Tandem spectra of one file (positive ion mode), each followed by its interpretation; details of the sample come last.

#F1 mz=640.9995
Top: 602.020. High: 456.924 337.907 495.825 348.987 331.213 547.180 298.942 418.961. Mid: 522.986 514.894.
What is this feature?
Likely inorganic or metal-containing ion. Estimated probability 0.65. Eluted at 0.1 min.

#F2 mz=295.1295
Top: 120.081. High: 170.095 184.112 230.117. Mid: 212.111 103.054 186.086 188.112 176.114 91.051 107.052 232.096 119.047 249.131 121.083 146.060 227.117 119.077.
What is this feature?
Best ion formula, uncertain: C14H19N2O5+. Class: Carboxylic acids and derivatives. Estimated probability 0.56. Eluted at 1.3 min.
Peak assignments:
- 232.096: C13H14NO3+ loss of CH5NO2
- 184.112: C13H14N+
- 146.060: C9H8NO+
- 120.081: C8H10N+
- 103.054: C8H7+
- 91.051: C2H7N2O2+
Chance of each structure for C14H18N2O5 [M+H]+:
- 11% Glutamylphenylalanine, NC(CCC(=O)NC(Cc1ccccc1)C(=O)O)C(=O)O
- 3% Gaburedin A, O=C(O)CCCNC(=O)NC(Cc1ccccc1)C(=O)O
- 86% none of these

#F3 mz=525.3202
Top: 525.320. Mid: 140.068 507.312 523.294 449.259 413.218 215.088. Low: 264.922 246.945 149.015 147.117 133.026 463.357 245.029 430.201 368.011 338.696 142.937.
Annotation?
Best ion formula, uncertain: C30H46NaO6+. A better scan would help confirm this. Eluted at 5.5 min.

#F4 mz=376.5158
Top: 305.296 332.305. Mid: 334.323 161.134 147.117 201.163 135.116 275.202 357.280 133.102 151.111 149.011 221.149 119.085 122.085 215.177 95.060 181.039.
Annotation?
Low-mass fragments fit 147.117 C11H15+, 135.116 C10H15+, 95.060 C5H7N2+. Eluted at 5.5 min.

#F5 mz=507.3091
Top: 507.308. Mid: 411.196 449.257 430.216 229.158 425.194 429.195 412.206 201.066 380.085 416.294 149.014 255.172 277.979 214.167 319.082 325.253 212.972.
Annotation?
Ion formula C30H44NaO5+; adduct and structure open. This ion alone may not settle the call. Eluted at 5.9 min.

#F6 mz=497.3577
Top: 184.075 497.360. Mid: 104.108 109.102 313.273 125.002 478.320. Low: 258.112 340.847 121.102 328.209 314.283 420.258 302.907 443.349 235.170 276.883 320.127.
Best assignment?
Low-mass fragments fit 109.102 C8H13+, 104.108 C5H14NO+. Formula candidates: C27H49N2O6+ (score 0.11, explains 56%). Eluted at 6.6 min.

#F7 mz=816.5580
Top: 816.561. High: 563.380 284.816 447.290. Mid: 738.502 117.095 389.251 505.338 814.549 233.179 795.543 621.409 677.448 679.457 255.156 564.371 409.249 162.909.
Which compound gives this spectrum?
Unassigned. Eluted at 9.3 min.

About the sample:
Organism: Mus musculus
MS platform: impact
This injection: method: C18 RP-UHPLC, Bruker Maxis Impact, positive ESI; extract: methanol-water (1:1); material: caecum tissue; health: healthy
Project: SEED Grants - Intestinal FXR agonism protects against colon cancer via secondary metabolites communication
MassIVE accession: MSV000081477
